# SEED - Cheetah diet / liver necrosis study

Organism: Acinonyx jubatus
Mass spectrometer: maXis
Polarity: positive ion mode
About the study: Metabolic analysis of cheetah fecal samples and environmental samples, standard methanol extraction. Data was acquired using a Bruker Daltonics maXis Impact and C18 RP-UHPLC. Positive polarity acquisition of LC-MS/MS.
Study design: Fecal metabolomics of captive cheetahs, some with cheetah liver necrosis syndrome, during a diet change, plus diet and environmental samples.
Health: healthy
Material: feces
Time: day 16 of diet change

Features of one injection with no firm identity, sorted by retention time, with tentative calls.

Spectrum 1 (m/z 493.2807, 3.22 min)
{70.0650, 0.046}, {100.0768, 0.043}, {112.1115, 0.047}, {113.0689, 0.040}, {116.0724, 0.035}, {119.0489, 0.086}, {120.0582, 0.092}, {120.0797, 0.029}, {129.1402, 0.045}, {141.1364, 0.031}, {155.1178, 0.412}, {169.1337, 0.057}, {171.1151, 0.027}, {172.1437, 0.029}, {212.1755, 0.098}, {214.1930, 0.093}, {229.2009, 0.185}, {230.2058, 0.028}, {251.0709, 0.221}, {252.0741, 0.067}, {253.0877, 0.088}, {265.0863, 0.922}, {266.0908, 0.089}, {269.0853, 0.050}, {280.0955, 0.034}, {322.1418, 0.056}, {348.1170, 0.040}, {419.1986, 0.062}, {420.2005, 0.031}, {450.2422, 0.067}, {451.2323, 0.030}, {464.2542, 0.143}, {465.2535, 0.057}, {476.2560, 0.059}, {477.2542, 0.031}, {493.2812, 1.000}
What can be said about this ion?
[M+H]+ of C28H36N4O4; a weak lead is O=C1CC2NCCCNCCCCN(CCCN1)C(=O)C1c3c(cccc32)OC1c1ccc(O)cc1 or something close to it.
Peak formulas, by exact mass: 70.0650 C4H8N+; 112.1115 C7H14N+; 119.0489 C8H7O+; 155.1178 C8H15N2O+; 169.1337 C9H17N2O+; 212.1755 C11H22N3O+; 251.0709 C16H11O3+; 265.0863 C17H13O3+; 464.2542 C27H34N3O4+ (CH3N lost); 476.2560 C28H34N3O4+ (NH3 lost); 493.2812 C28H37N4O4+ (precursor)
Ranked candidates for C28H36N4O4 [M+H]+: O=C1C2c3cc(ccc3OC2c2ccc(O)cc2)C2CC(O)=NCCCN1CCCCNCCCN2, p=0.27; O=C1CC2NCCCNCCCCN(CCCN1)C(=O)C=Cc1ccc(O)c(c1)Oc1ccc2cc1, p=0.15; O=C1CC2NCCCNCCCCN(CCCN1)C(=O)C1c3c(cccc32)OC1c1ccc(O)cc1, p=0.14; none of these, p=0.44

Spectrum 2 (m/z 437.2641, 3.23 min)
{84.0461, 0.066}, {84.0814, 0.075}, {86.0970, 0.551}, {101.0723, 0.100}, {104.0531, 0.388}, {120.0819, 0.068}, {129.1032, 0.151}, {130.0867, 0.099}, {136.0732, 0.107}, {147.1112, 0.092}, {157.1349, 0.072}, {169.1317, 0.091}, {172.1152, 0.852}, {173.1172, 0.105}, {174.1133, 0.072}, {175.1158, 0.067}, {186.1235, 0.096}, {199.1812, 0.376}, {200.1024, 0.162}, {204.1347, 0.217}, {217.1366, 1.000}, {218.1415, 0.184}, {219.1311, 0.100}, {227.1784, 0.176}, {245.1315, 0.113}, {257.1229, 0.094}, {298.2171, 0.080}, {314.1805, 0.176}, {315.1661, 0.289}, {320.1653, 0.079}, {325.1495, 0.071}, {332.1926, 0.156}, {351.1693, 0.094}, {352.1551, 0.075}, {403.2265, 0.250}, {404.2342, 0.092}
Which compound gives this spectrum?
Small ions: 130.0867 C6H12NO2+, 86.0970 C5H12N+, 84.0814 C5H10N+.

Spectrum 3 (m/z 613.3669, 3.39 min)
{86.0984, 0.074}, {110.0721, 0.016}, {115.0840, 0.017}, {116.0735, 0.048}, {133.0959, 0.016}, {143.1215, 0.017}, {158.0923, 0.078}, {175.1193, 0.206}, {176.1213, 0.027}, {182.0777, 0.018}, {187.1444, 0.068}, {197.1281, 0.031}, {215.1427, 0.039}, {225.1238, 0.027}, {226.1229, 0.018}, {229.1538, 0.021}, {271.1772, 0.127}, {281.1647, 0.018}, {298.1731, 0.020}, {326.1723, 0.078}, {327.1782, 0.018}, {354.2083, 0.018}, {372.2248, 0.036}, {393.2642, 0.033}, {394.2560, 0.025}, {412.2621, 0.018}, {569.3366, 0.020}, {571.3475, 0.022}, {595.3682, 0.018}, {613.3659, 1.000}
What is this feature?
Ion C27H49N8O8+, likely [M+H]+ of C27H48N8O8; structure open.
Peak formulas, by exact mass: 110.0721 C5H8N3+; 158.0923 C6H12N3O2+; 175.1193 C6H15N4O2+; 187.1444 C9H19N2O2+; 197.1281 C10H17N2O2+; 215.1427 C15H19O+; 225.1238 C11H17N2O3+; 226.1229 C15H16NO+; 271.1772 C12H23N4O3+; 281.1647 C18H21N2O+; 298.1731 C9H24N5O6+; 372.2248 C16H30N5O5+; 571.3475 C26H47N6O8+ (CH2N2 lost); 613.3659 C27H49N8O8+ (precursor)

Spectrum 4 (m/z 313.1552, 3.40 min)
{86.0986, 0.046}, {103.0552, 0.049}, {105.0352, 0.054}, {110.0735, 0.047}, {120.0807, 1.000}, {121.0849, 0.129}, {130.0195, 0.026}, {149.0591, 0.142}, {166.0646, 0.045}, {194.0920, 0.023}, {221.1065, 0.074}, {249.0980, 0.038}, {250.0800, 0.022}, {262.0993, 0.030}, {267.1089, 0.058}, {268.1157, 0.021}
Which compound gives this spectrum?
[M+H]+ of C18H20N2O3; probably Phe-Phe, NC(Cc1ccccc1)C(=O)NC(Cc1ccccc1)C(=O)O or a near isomer.
Peak formulas, by exact mass: 103.0552 C8H7+; 120.0807 C8H10N+; 149.0591 C9H9O2+; 166.0646 C12H8N+; 221.1065 C15H13N2+ (C3H8O3 lost)
Ranked candidates for C18H20N2O3 [M+H]+: Phe-Phe, NC(Cc1ccccc1)C(=O)NC(Cc1ccccc1)C(=O)O, p=0.84; none of these, p=0.16

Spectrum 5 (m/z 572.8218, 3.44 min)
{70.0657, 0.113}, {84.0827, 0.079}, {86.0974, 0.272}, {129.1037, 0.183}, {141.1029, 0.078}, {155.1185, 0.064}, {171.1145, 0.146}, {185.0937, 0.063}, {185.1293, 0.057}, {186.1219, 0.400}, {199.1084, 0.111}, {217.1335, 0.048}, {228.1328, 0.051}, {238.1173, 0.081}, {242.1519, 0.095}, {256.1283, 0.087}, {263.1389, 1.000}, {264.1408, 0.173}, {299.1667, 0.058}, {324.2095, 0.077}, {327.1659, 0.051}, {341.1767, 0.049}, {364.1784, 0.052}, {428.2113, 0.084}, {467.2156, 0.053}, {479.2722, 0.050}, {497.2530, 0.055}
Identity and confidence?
Small ions: 155.1185 C8H15N2O+, 141.1029 C7H13N2O+, 70.0657 C4H8N+.

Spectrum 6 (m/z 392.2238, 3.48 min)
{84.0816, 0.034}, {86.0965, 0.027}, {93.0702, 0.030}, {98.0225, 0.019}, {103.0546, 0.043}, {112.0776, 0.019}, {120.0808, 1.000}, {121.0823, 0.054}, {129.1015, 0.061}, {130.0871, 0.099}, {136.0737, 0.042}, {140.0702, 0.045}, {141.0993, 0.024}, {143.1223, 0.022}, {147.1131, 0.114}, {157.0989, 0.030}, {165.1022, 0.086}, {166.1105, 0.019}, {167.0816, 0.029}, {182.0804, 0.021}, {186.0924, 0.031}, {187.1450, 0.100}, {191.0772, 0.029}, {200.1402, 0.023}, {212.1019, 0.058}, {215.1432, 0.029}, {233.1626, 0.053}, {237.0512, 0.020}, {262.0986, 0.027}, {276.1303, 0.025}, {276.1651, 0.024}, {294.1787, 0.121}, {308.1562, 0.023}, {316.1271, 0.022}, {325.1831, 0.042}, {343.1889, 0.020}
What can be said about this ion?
Small ions: 165.1022 C9H13N2O+, 147.1131 C6H15N2O2+, 120.0808 C8H10N+.

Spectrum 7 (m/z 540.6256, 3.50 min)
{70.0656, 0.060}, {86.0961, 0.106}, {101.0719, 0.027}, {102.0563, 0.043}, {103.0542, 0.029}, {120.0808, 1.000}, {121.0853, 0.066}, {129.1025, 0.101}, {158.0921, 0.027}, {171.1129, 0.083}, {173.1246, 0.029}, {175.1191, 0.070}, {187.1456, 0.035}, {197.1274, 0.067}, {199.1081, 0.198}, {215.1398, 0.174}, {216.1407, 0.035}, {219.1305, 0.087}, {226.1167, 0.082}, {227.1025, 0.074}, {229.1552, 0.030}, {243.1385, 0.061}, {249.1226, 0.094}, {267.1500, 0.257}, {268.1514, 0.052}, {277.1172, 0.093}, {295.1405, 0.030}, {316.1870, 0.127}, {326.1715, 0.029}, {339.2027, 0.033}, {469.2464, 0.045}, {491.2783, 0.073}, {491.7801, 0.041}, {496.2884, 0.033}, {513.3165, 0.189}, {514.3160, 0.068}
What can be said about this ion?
Small ions: 171.1129 C8H15N2O2+, 129.1025 C6H13N2O+, 120.0808 C8H10N+, 86.0961 C5H12N+, 70.0656 C4H8N+.

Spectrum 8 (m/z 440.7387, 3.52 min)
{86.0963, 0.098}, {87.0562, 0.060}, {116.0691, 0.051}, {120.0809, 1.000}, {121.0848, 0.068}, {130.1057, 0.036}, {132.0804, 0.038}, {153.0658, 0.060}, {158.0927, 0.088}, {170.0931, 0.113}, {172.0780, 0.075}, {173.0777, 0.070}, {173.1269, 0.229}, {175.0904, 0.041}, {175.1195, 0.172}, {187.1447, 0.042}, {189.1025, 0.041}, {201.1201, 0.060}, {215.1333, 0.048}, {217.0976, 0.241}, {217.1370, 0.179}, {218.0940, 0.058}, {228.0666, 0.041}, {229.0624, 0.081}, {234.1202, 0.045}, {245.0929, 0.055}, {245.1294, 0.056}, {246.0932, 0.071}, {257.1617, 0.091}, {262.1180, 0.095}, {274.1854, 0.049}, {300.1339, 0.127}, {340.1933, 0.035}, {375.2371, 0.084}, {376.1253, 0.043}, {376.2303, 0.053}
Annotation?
Small ions: 158.0927 C6H12N3O2+, 153.0658 C7H9N2O2+, 120.0809 C8H10N+, 86.0963 C5H12N+.
